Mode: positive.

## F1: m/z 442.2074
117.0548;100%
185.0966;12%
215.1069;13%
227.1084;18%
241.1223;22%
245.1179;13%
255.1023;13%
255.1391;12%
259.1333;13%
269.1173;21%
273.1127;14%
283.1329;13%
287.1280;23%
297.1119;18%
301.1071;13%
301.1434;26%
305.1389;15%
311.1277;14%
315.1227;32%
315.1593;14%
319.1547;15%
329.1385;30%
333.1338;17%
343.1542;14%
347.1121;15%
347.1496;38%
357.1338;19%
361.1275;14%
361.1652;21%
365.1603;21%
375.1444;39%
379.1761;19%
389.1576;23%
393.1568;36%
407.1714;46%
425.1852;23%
Small ions: 117.0548 C5H9O3+. RT = 6.4 min

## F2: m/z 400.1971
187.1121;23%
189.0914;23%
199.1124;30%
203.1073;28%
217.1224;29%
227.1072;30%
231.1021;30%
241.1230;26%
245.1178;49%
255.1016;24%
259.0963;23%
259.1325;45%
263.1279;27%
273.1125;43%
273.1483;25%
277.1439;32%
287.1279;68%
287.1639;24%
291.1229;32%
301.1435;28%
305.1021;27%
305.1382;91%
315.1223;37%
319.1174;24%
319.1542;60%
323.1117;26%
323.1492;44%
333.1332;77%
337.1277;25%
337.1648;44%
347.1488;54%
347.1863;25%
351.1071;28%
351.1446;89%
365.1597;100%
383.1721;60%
No annotation. RT = 6.4 min

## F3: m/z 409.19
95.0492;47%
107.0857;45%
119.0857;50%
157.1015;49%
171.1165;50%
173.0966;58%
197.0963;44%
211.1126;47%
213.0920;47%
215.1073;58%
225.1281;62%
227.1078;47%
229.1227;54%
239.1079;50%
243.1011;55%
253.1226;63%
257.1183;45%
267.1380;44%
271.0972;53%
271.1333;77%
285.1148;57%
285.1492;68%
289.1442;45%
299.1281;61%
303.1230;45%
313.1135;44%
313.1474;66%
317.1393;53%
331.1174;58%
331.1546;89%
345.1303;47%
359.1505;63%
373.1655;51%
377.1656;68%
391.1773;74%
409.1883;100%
Reads as calcium adduct ion (CaC18H31N3O5+). (p = 0.55). RT = 6.4 min

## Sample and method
Source given for the study: environmental samples
MS platform: Q Exactive
Preparation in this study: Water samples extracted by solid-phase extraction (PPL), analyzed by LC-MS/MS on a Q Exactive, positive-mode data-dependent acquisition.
Setting: coral reef, Moorea
Material: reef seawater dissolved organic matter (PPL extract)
Extract: solid-phase extraction (PPL)
Title: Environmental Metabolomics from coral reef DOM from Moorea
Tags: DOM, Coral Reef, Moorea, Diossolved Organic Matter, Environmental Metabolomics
